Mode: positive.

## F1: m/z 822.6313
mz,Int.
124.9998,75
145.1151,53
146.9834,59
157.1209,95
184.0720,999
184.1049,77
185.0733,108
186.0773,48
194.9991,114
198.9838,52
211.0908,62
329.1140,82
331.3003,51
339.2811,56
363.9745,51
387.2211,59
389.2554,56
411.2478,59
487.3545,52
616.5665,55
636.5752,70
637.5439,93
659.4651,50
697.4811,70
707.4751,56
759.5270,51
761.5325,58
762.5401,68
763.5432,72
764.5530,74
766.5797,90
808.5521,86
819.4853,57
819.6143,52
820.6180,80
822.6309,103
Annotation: Probably PC O-40:5, C48H88NO7P, as [M+H]+. It comes off at 702 s.
Peak formulas, by exact mass: 822.6309 C48H89NO7P+ precursor; 764.5530 C44H79NO7P+ (loss of C4H10); 616.5665 C40H74NO3+; 487.3545 C27H52O5P+; 411.2478 C19H40O7P+; 331.3003 C23H39O+; 157.1209 C9H17O2+; 146.9834 C4H4O4P+; 124.9998 C2H6O4P+

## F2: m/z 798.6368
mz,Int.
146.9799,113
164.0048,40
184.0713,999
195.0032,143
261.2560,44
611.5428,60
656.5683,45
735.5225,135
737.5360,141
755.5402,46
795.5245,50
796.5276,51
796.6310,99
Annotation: Ion C46H89NO7P+, likely [M+H]+ of C46H88NO7P; structure open. It comes off at 703 s.
Peak formulas, by exact mass: 656.5683 C39H79NO4P+; 261.2560 C19H33+; 195.0032 C5H8O6P+

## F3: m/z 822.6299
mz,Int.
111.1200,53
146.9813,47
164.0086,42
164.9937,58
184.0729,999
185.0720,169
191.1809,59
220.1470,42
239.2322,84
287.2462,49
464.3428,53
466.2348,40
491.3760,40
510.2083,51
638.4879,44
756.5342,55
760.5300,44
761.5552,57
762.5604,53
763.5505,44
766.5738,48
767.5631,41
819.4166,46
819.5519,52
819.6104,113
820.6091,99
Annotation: Probably PC O-40:5, C48H88NO7P, as [M+H]+. This scan alone may not settle the call. It comes off at 685 s.
Peak formulas, by exact mass: 766.5738 C44H81NO7P+ (loss of C4H8); 638.4879 C37H69NO5P+; 164.9937 C4H6O5P+

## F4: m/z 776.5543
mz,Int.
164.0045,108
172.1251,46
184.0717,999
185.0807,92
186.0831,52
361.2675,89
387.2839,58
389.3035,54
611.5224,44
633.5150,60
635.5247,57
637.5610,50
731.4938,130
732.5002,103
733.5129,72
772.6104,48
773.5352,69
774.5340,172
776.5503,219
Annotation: Ion formula probably C45H79NO7P+. It comes off at 709 s.
Peak formulas, by exact mass: 776.5503 C45H79NO7P+ precursor; 733.5129 C43H74O7P+ (loss of C2H5N); 732.5002 C42H71NO7P+ (loss of C3H8); 731.4938 C43H72O7P+ (loss of C2H7N); 389.3035 C25H41O3+; 185.0807 C9H13O4+

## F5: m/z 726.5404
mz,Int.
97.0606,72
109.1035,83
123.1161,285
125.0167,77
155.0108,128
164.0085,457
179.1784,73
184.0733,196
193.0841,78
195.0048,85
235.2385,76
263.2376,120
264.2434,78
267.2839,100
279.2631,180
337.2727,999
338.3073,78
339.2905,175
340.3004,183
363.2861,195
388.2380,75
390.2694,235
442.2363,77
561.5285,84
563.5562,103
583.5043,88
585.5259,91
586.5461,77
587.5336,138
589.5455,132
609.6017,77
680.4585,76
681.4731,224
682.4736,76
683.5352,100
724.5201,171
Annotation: Ion formula probably C41H77NO7P+. Likely class: Glycerophospholipids. It comes off at 706 s.
Peak formulas, by exact mass: 683.5352 C40H76O6P+ (loss of HNCO); 585.5259 C39H69O3+; 583.5043 C39H67O3+; 442.2363 C22H37NO6P+; 363.2861 C23H39O3+; 340.3004 C24H38N+; 339.2905 C21H39O3+; 338.3073 C21H40NO2+; 337.2727 C21H37O3+; 263.2376 C18H31O+; 195.0048 C5H8O6P+; 193.0841 C11H13O3+; 179.1784 C13H23+; 155.0108 C3H8O5P+; 123.1161 C9H15+

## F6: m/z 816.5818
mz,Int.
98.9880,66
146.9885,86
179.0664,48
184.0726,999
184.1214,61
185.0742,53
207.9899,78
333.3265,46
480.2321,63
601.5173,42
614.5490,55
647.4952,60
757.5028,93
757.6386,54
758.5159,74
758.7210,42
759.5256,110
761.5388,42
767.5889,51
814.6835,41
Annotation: Tentatively the lipid PC O-40:8 (C48H82NO7P, [M+H]+). This scan alone may not settle the call. It comes off at 678 s.
Peak formulas, by exact mass: 761.5388 C45H78O7P+ (loss of C3H5N); 759.5256 C45H76O7P+ (loss of C3H7N); 758.5159 C44H73NO7P+ (loss of C4H10); 647.4952 C36H72O7P+; 614.5490 C40H72NO3+; 601.5173 C39H69O4+

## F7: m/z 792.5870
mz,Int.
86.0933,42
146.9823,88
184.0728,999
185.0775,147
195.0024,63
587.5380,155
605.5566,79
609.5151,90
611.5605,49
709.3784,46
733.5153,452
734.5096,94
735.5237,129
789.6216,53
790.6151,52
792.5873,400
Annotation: Tentatively the lipid PC O-38:6 (C46H82NO7P, [M+H]+). This scan alone may not settle the call. It comes off at 696 s.
Peak formulas, by exact mass: 792.5873 C46H83NO7P+ precursor; 735.5237 C43H76O7P+ (loss of C3H7N); 734.5096 C42H73NO7P+ (loss of C4H10); 733.5153 C43H74O7P+ (loss of C3H9N); 605.5566 C36H78O4P+; 587.5380 C39H71O3+; 146.9823 C4H4O4P+

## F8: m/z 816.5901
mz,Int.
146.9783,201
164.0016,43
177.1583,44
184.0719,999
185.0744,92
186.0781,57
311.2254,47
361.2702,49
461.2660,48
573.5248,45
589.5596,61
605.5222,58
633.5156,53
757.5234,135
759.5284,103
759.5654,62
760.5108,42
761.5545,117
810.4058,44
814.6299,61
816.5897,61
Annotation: Tentatively the lipid PC O-40:8 (C48H82NO7P, [M+H]+). This scan alone may not settle the call. It comes off at 689 s.
Peak formulas, by exact mass: 816.5897 C48H83NO7P+ precursor; 759.5654 C46H80O6P+ (loss of C2H3NO); 759.5284 C45H76O7P+ (loss of C3H7N); 573.5248 C38H69O3+; 461.2660 C23H42O7P+; 361.2702 C23H37O3+

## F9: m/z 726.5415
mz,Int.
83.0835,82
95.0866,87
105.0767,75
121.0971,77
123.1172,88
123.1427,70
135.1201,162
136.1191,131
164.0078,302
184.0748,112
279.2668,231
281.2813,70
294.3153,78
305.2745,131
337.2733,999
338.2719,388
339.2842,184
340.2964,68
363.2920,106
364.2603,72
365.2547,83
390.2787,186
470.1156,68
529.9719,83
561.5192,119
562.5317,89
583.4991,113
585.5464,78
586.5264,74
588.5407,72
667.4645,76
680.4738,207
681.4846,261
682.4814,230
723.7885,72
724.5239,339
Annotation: Ion formula probably C41H77NO7P+. Likely class: Glycerophospholipids. It comes off at 714 s.
Peak formulas, by exact mass: 682.4814 C38H69NO7P+ (loss of C3H8); 681.4846 C39H70O7P+ (loss of C2H7N); 667.4645 C38H68O7P+ (loss of C3H9N); 586.5264 C35H73NO3P+; 337.2733 C21H37O3+; 294.3153 C20H40N+; 281.2813 C19H37O+; 279.2668 C19H35O+; 123.1172 C9H15+; 95.0866 C7H11+

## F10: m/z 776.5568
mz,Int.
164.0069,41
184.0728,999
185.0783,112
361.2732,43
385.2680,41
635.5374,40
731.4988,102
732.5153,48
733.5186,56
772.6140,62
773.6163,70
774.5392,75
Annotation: Ion formula probably C45H79NO7P+. It comes off at 682 s.
Peak formulas, by exact mass: 733.5186 C43H74O7P+ (loss of C2H5N); 731.4988 C43H72O7P+ (loss of C2H7N); 635.5374 C43H71O3+; 361.2732 C23H37O3+

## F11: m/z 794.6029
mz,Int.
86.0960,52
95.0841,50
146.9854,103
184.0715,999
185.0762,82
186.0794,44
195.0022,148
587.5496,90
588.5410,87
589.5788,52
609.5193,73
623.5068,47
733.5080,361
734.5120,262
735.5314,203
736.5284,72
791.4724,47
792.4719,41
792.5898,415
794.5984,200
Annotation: Ion C46H85NO7P+, likely [M+H]+ of C46H84NO7P; structure open. This scan alone may not settle the call. It comes off at 686 s.
Peak formulas, by exact mass: 794.5984 C46H85NO7P+ precursor; 736.5284 C42H75NO7P+ (loss of C4H10); 735.5314 C43H76O7P+ (loss of C3H9N); 588.5410 C35H75NO3P+; 95.0841 C7H11+; 86.0960 C5H12N+

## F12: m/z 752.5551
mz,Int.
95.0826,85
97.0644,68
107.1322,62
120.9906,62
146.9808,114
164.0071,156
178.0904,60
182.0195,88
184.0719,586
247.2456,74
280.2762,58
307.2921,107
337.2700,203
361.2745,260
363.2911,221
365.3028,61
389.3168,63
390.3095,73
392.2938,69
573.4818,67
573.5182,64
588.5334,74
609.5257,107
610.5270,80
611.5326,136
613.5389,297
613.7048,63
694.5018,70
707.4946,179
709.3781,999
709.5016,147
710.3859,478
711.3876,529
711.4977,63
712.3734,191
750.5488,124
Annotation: Ion formula probably C43H79NO7P+. This scan alone may not settle the call. It comes off at 689 s.

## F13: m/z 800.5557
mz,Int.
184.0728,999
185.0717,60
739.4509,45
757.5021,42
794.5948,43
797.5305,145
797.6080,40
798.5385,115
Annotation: Ion formula probably C45H80NNaO7P+. Another ion of the same compound would help confirm this. It comes off at 713 s.

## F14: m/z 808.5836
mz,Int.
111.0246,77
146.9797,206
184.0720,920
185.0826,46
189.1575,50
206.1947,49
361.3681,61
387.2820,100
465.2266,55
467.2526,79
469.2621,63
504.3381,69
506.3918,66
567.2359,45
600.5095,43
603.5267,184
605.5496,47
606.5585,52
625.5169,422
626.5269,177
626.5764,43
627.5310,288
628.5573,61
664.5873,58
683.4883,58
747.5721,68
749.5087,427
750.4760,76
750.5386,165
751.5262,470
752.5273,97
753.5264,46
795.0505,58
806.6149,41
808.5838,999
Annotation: Probably PC 38:5, C46H82NO8P, as [M+H]+. It comes off at 714 s.
Peak formulas, by exact mass: 808.5838 C46H83NO8P+ precursor; 751.5262 C43H76O8P+ (loss of C3H7N); 750.5386 C43H77NO7P+ (loss of C3H6O); 749.5087 C43H74O8P+ (loss of C3H9N); 627.5310 C41H71O4+; 605.5496 C39H73O4+; 600.5095 C35H71NO4P+; 506.3918 C27H57NO5P+; 467.2526 C25H40O6P+

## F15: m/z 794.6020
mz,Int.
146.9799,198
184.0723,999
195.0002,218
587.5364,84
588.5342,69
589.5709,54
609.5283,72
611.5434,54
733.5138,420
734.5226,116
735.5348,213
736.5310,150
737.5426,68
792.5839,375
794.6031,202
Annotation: Tentatively the lipid PC O-38:5 (C46H84NO7P, [M+H]+). This scan alone may not settle the call. It comes off at 718 s.
Peak formulas, by exact mass: 794.6031 C46H85NO7P+ precursor; 737.5426 C43H78O7P+ (loss of C3H7N); 736.5310 C42H75NO7P+ (loss of C4H10); 735.5348 C43H76O7P+ (loss of C3H9N); 611.5434 C41H71O3+; 588.5342 C38H70NO3+; 587.5364 C39H71O3+

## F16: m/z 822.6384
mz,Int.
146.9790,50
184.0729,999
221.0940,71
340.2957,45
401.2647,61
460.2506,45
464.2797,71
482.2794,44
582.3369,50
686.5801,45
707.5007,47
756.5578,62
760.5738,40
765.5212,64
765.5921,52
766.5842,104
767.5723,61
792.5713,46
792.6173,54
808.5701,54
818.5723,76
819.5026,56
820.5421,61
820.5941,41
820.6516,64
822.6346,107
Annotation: Tentatively the lipid PC O-40:5 (C48H88NO7P, [M+H]+). It comes off at 696 s.
Peak formulas, by exact mass: 822.6346 C48H89NO7P+ precursor; 792.6173 C47H87NO6P+ (loss of CH2O); 707.5007 C41H72O7P+; 464.2797 C22H43NO7P+

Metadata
Species: Homo sapiens
Acquired on: maXis
Material: sputum
Extract: ethyl acetate and methanol
Method: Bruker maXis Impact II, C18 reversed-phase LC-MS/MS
Clinical group: cystic fibrosis
Dataset: Longitudinal CF Sputum Samples
